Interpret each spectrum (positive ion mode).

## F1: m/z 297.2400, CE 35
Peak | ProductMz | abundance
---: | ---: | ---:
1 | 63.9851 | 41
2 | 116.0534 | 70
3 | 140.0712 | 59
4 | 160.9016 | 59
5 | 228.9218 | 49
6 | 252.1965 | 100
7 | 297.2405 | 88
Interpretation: Ion formula C16H34NaO3+; adduct and structure open. Another ion of the same compound would help confirm this. Some main peaks are unassigned, so the spectrum may be mixed. The spectrum may be mixed. RT = 9.7 min

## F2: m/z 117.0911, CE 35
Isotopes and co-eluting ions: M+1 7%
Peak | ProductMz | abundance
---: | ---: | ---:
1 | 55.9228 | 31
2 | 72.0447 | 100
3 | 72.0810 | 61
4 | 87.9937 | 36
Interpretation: Ion C6H13O2+, likely [M+H]+ of C6H12O2; structure open. Some main peaks are unassigned, so the spectrum may be mixed. RT = 9.6 min

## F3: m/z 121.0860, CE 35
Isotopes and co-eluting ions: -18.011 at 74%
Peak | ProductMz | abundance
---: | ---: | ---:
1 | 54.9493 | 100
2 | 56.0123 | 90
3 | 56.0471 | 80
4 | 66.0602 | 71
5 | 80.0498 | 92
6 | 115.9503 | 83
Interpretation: Ion C5H13O3+, likely [M+H]+ of C5H12O3; structure open. Some main peaks are unassigned, so the spectrum may be mixed. RT = 9.6 min

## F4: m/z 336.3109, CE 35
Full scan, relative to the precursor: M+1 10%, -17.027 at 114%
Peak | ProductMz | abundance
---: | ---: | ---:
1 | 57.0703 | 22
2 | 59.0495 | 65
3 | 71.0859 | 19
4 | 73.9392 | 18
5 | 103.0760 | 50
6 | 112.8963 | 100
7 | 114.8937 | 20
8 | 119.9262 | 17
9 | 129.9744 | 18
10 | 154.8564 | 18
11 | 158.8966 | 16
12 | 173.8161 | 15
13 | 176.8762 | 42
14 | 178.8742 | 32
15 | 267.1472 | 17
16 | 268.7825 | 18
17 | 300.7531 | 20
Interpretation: Tentative composition C18H42NO4+. This scan alone may not settle the call. Some main peaks are unassigned, so the spectrum may be mixed. RT = 9.7 min

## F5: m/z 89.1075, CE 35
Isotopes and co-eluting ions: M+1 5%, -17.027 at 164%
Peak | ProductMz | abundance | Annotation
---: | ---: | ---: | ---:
1 | 72.0812 | 100 | C4H10N+ loss of NH3
Interpretation: Likely Putrescine, NCCCCN (C4H12N2, [M+H]+). Class: Organonitrogen compounds. This scan alone may not settle the call. RT = 9.7 min.
Candidates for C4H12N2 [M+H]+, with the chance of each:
Putrescine, NCCCCN: 89%
other: 11%

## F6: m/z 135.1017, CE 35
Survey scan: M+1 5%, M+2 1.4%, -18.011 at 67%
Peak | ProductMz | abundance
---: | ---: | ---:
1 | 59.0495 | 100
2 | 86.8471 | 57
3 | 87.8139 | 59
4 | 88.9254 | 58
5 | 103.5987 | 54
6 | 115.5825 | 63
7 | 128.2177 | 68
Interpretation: Ion formula C6H15O3+; adduct and structure open. This scan alone may not settle the call. Some main peaks are unassigned, so the spectrum may be mixed. RT = 9.6 min

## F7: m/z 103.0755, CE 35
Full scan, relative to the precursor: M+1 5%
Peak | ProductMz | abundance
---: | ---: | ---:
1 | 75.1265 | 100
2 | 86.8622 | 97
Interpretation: Ion formula C5H11O2+; adduct and structure open. This scan alone may not settle the call. Some main peaks are unassigned, so the spectrum may be mixed. RT = 9.7 min

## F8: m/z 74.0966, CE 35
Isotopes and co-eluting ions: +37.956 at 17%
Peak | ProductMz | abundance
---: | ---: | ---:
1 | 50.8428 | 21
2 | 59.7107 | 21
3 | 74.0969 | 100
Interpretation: Ion formula C4H12N+; adduct and structure open. This scan alone may not settle the call. RT = 9.7 min

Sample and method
Source: Vibrio cholerae
MS platform: Thermo Fusion Orbitrap
Strain: N16961 background
Material: bacterial cells
Method: hilic pos
This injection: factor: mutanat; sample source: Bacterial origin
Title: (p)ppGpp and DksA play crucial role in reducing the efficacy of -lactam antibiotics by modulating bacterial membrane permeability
